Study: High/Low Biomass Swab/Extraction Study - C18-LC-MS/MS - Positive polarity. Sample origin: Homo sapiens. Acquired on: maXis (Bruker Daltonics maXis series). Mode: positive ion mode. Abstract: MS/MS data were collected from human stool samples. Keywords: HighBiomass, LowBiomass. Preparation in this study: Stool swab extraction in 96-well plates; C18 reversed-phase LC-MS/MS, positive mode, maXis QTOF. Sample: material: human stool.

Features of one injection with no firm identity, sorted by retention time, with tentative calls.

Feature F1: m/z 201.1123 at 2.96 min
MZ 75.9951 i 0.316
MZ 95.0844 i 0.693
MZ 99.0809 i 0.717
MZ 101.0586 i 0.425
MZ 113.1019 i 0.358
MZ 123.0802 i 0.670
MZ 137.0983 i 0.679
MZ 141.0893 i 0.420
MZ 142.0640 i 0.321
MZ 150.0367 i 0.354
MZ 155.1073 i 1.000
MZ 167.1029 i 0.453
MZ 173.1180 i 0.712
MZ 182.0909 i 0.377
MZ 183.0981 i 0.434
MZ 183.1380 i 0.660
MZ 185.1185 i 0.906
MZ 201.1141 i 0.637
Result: The ion is C10H17O4+.

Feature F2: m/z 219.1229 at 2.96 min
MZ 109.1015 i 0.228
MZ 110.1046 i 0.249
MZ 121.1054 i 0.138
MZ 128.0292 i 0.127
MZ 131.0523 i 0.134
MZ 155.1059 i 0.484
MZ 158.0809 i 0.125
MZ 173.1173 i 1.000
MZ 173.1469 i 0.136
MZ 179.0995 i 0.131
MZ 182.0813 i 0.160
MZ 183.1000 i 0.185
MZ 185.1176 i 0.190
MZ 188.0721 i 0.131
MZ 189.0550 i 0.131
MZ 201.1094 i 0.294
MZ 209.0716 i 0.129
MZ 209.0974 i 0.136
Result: Best ion formula, uncertain: C10H19O5+. Some main peaks are unassigned, so the spectrum may be mixed.

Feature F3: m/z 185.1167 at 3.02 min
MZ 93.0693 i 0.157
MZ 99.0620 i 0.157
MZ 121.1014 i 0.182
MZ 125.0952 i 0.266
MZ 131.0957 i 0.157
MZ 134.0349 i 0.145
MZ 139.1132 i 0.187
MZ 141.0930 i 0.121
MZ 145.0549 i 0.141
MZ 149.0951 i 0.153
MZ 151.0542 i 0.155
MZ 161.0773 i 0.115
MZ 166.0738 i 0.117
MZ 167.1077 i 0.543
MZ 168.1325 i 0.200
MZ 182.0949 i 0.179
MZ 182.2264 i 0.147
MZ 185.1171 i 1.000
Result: Best ion formula, uncertain: C10H17O3+.

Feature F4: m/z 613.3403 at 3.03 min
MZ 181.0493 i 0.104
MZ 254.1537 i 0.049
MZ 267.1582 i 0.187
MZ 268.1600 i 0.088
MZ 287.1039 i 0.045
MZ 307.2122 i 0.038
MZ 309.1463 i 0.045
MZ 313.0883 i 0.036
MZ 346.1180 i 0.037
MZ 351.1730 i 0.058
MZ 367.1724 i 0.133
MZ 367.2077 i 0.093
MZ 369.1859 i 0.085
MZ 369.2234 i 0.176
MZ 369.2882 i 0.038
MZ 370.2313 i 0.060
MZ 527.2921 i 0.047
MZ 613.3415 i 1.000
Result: Best ion formula, uncertain: C26H54NaO14+. This ion alone may not settle the call.

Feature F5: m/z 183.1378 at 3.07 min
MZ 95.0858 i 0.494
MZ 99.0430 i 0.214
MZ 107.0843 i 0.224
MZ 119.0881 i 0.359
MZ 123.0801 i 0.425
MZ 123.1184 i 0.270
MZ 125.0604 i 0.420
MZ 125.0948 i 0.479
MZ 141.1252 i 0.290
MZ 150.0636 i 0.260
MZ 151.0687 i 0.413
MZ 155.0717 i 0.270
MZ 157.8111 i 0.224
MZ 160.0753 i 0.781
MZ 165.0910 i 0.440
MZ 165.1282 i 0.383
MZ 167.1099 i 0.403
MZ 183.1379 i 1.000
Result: Best ion formula, uncertain: C11H19O2+. Some main peaks are unassigned, so the spectrum may be mixed.

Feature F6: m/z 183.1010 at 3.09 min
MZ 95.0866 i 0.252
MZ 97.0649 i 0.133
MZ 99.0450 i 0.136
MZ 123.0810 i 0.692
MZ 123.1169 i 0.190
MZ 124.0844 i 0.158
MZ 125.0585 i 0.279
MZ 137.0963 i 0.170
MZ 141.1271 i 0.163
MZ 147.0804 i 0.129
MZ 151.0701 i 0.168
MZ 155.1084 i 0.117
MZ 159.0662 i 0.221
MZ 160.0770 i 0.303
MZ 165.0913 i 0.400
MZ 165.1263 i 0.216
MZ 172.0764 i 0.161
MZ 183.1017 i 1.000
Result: The ion is C10H15O3+.

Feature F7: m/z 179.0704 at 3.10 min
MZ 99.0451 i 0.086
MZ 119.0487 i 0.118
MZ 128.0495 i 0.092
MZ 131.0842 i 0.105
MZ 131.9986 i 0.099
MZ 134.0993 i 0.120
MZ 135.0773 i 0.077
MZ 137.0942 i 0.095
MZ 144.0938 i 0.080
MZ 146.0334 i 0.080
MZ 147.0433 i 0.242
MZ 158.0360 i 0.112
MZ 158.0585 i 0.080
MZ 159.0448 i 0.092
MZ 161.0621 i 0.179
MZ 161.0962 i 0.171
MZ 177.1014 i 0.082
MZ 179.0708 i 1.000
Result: The ion is C10H11O3+.

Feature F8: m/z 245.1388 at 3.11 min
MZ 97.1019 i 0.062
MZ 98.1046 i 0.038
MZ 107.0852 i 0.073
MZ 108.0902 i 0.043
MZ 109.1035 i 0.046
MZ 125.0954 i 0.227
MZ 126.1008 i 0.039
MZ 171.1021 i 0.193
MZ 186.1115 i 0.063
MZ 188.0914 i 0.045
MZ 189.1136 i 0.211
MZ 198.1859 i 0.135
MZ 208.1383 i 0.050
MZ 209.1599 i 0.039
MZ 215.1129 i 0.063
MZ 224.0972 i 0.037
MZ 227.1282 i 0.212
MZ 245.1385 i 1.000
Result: Best ion formula, uncertain: C12H21O5+.

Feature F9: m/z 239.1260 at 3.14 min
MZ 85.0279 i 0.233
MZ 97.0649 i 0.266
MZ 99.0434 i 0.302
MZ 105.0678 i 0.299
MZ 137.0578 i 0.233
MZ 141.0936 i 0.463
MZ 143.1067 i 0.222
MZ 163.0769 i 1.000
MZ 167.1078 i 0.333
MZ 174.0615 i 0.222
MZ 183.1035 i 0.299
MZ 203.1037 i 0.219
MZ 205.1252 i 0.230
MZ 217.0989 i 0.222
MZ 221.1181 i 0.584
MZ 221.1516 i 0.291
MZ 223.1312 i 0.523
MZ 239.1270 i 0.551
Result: Best ion formula, uncertain: C13H19O4+. This scan alone may not settle the call. Some main peaks are unassigned, so the spectrum may be mixed.

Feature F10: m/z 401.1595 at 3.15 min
MZ 167.0719 i 0.034
MZ 205.0847 i 0.041 assignment C12H13O3+
MZ 211.0949 i 1.000 assignment C11H15O4+
MZ 212.0964 i 0.200
MZ 213.0941 i 0.051
MZ 217.0883 i 0.034
MZ 227.0585 i 0.044
MZ 229.0911 i 0.094
MZ 233.0790 i 0.035
MZ 245.0677 i 0.046 assignment C10H13O7+
MZ 272.1495 i 0.040
MZ 308.1187 i 0.035
MZ 323.1287 i 0.032
MZ 331.1139 i 0.034
MZ 355.1667 i 0.033
MZ 383.1560 i 0.101
MZ 385.1998 i 0.032
MZ 399.1904 i 0.087
Result: Tentatively syringaresinol, COc1cc(C2OCC3C(c4cc(OC)c(O)c(OC)c4)OCC23)cc(OC)c1O (C22H26O8, [M+H-H2O]+).
Structure candidates for C22H26O8 [M+H-H2O]+, most likely first: syringaresinol, COc1cc(C2OCC3C(c4cc(OC)c(O)c(OC)c4)OCC23)cc(OC)c1O 0.55; other 0.45

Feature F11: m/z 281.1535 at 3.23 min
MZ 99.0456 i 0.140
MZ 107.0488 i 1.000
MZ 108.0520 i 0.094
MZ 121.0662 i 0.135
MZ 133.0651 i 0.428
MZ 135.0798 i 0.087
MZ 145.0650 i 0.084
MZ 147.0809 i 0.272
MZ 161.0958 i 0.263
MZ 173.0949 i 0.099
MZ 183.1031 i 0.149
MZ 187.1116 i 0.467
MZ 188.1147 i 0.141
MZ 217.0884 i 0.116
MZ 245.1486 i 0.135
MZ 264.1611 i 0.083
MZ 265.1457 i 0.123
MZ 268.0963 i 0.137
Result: Ranked ion formulas (unconfirmed): C19H21O2+ 0.81. If C19H21O2+: main product ions: 187.1116 C13H15O+, 173.0949 C12H13O+, 161.0958 C11H13O+, 147.0809 C10H11O+, 145.0650 C10H9O+, 135.0798 C9H11O+, 133.0651 C9H9O+, 121.0662 C8H9O+, 107.0488 C7H7O+, 99.0456 C5H7O2+. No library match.

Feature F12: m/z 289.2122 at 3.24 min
MZ 99.0445 i 0.056 assignment C5H7O2+
MZ 99.1155 i 0.057 assignment C7H15+
MZ 125.0940 i 0.059
MZ 141.0906 i 0.078 assignment C8H13O2+
MZ 151.0834 i 0.064
MZ 151.1177 i 0.059
MZ 166.8279 i 0.059
MZ 170.1534 i 1.000 assignment C10H20NO+
MZ 175.1098 i 0.057
MZ 187.1084 i 0.099 assignment C8H15N2O3+
MZ 209.1585 i 0.059
MZ 215.1145 i 0.064
MZ 217.0990 i 0.078
MZ 227.0567 i 0.102
MZ 267.1818 i 0.060
MZ 271.1192 i 0.117
MZ 277.1459 i 0.059
MZ 289.2131 i 0.655 assignment precursor
Result: Best ion formula, uncertain: C14H29N2O4+.
Structure candidates for C14H28N2O4 [M+H]+, most likely first: 2-[2-hydroxyethyl-[2-(octanoylamino)ethyl]amino]acetic acid, CCCCCCCC(=O)NCCN(CCO)CC(=O)O 0.38; other 0.62

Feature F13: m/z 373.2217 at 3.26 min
MZ 109.1023 i 0.132 assignment C8H13+
MZ 119.0858 i 0.112 assignment C9H11+
MZ 120.0925 i 0.057
MZ 133.1004 i 0.061 assignment C10H13+
MZ 135.1164 i 0.207 assignment C10H15+
MZ 137.0958 i 0.076 assignment C9H13O+
MZ 149.0599 i 0.086 assignment C9H9O2+
MZ 153.0894 i 0.057
MZ 155.1104 i 0.064
MZ 165.1577 i 0.064
MZ 175.1454 i 0.182
MZ 181.1222 i 0.057 assignment C11H17O2+
MZ 193.1592 i 0.180 assignment C13H21O+
MZ 194.1623 i 0.112
MZ 211.1694 i 1.000 assignment C13H23O2+
MZ 212.1740 i 0.137
MZ 341.1945 i 0.065 assignment C18H29O6+ (CH4O lost)
MZ 371.1880 i 0.057
Result: Tentatively CC1=C(CCC(C)OC2OC(CO)C(O)C(O)C2O)C(C)(C)CC(=O)C1 or a related isomer (C19H32O7, [M+H]+). Likely class: Fatty Acyls.
Structure candidates for C19H32O7 [M+H]+, most likely first: CC1=C(CCC(C)OC2OC(CO)C(O)C(O)C2O)C(C)(C)CC(=O)C1 0.52; other 0.48

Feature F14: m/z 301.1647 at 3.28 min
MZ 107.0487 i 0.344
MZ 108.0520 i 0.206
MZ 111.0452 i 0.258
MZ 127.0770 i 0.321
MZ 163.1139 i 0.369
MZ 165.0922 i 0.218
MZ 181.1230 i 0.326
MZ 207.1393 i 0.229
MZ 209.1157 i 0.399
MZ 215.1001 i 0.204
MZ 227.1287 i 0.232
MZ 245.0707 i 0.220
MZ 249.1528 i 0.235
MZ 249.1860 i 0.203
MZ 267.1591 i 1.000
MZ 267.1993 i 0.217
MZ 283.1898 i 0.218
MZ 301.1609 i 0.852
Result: By mass alone: 127.0770 C7H11O2+, 111.0452 C6H7O2+. No confident formula. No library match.

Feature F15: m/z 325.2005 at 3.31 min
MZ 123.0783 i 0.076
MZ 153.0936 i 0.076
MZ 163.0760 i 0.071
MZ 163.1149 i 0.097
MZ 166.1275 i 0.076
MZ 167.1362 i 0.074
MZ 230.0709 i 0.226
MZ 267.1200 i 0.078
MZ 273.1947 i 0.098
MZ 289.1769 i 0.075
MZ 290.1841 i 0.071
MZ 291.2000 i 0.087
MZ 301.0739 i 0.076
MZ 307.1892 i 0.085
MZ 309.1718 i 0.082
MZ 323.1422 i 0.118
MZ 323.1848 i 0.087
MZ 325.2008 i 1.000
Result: Precursor loses H2O to 307.1892, 2 H2O to 289.1769. No confident formula. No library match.

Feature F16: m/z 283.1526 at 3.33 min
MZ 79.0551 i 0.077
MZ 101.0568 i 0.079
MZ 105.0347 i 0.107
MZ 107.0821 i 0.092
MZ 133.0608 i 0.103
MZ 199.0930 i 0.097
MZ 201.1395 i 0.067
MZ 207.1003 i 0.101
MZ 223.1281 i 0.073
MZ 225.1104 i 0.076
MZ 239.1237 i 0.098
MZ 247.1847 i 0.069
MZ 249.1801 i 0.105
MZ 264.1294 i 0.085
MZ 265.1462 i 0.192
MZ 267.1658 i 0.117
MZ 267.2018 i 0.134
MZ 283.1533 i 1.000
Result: Best ion formula, uncertain: C15H23O5+. This scan alone may not settle the call.

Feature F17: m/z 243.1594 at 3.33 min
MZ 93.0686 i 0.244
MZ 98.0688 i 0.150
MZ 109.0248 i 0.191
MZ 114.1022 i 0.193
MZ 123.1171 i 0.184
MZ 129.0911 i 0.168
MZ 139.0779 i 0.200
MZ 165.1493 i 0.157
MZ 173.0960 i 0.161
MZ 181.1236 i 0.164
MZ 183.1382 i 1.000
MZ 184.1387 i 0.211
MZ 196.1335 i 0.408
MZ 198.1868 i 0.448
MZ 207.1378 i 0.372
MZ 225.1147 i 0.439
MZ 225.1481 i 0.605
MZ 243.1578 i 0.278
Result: Best ion formula, uncertain: C13H23O4+.

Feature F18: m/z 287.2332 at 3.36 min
MZ 113.0556 i 0.030
MZ 170.1560 i 0.033
MZ 184.1701 i 1.000 assignment C11H22NO+ from *CCCNC(=O)CCCCCCC
MZ 185.1727 i 0.137
MZ 251.1270 i 0.030
MZ 287.2345 i 0.106 assignment precursor
Result: [M+H]+ of C15H30N2O3, probably carboxymethyl-dimethyl-[3-(octanoylamino)propyl]azanium, CCCCCCCC(=O)NCCC[N+](C)(C)CC(=O)[O-]. This scan alone may not settle the call.
Structure candidates for C15H30N2O3 [M+H]+, most likely first: carboxymethyl-dimethyl-[3-(octanoylamino)propyl]azanium, CCCCCCCC(=O)NCCC[N+](C)(C)CC(=O)[O-] 0.77; other 0.23

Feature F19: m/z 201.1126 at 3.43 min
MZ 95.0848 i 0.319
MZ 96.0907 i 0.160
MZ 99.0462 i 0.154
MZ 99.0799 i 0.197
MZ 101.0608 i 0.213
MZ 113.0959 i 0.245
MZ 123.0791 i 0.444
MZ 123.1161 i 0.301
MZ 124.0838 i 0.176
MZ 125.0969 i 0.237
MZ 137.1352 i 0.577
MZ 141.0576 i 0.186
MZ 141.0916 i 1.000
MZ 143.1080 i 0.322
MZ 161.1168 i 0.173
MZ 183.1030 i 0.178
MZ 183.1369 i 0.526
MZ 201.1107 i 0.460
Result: The ion is C10H17O4+.

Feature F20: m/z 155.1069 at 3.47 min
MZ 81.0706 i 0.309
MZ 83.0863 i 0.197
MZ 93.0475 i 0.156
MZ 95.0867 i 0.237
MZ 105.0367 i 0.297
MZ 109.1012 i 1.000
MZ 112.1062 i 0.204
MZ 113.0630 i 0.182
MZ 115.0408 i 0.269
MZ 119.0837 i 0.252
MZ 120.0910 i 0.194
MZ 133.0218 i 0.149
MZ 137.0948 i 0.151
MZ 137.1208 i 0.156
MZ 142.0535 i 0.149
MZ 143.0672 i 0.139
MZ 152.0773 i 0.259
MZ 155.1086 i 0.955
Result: Precursor loses CH2O2 to 109.1012, C2H4O2 to 95.0867. Ranked ion formulas (unconfirmed): C9H15O2+ 0.79. If right, neutral C9H14O2, [M+H]+. If C9H15O2+: fragment formulas: 137.0948 C9H13O+, 109.1012 C8H13+, 95.0867 C7H11+, 83.0863 C6H11+, 81.0706 C6H9+. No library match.

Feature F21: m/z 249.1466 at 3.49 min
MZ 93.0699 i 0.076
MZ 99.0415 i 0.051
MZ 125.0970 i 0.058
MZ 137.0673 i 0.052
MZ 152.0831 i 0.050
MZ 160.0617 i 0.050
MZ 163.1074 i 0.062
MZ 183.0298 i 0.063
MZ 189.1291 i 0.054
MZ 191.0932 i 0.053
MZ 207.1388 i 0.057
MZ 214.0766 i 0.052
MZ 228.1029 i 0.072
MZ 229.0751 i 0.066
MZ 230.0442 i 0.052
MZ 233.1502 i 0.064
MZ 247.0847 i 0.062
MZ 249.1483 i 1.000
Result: Best ion formula, uncertain: C13H22NaO3+. This ion alone may not settle the call.

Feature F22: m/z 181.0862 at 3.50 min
MZ 91.0542 i 0.099 assignment C7H7+ (C3H6O3 lost)
MZ 99.0443 i 0.102 assignment C5H7O2+ (C5H6O lost)
MZ 105.0334 i 1.000 assignment C7H5O+ (C3H8O2 lost)
MZ 105.0519 i 0.126
MZ 106.0363 i 0.303
MZ 123.0441 i 0.478 assignment C7H7O2+ (C3H6O lost)
MZ 125.0592 i 0.220 assignment C7H9O2+ (C3H4O lost)
MZ 135.0802 i 0.112 assignment C9H11O+ (CH2O2 lost)
MZ 135.1144 i 0.166
MZ 137.0940 i 0.156
MZ 155.1105 i 0.103
MZ 159.0674 i 0.172
MZ 163.0764 i 0.474 assignment C10H11O2+ (H2O lost)
MZ 164.0783 i 0.156
MZ 165.0920 i 0.139
MZ 168.0784 i 0.111
MZ 169.0825 i 0.112
MZ 181.0862 i 0.537 assignment precursor
Result: C10H13O3+; most likely C10H12O3 as [M+H]+. No structure assigned.
Structure candidates for C10H12O3 [M+H]+, most likely first: 2-hydroxypropyl benzoate, CC(O)COC(=O)c1ccccc1 0.13; other 0.87

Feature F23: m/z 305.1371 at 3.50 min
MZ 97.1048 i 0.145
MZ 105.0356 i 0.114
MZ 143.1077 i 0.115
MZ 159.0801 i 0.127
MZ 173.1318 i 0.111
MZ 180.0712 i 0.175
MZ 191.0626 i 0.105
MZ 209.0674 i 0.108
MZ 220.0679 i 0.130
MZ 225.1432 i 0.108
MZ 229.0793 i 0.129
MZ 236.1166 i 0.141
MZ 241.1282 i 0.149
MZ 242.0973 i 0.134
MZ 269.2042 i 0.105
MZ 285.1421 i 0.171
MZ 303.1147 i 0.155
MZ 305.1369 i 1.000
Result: Best ion formula, uncertain: C15H22NaO5+. This scan alone may not settle the call. Some main peaks are unassigned, so the spectrum may be mixed.

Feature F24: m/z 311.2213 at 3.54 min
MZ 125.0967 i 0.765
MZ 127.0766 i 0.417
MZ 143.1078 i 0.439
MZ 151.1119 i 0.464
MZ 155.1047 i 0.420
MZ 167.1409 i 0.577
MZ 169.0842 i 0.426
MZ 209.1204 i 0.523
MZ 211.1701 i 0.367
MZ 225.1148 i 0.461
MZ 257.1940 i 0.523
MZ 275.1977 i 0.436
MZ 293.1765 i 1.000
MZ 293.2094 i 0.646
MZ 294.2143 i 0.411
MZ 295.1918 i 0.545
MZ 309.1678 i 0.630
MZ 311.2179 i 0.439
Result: Best ion formula, uncertain: C18H31O4+.

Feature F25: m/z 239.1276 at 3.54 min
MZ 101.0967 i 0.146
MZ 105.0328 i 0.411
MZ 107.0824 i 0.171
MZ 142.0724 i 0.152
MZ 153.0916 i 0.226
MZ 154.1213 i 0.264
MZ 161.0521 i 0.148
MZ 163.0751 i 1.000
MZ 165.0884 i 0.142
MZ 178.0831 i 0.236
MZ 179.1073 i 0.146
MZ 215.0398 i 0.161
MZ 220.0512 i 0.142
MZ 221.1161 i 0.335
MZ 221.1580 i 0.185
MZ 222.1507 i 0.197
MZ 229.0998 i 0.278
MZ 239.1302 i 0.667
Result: Best ion formula, uncertain: C13H19O4+. Some main peaks are unassigned, so the spectrum may be mixed.
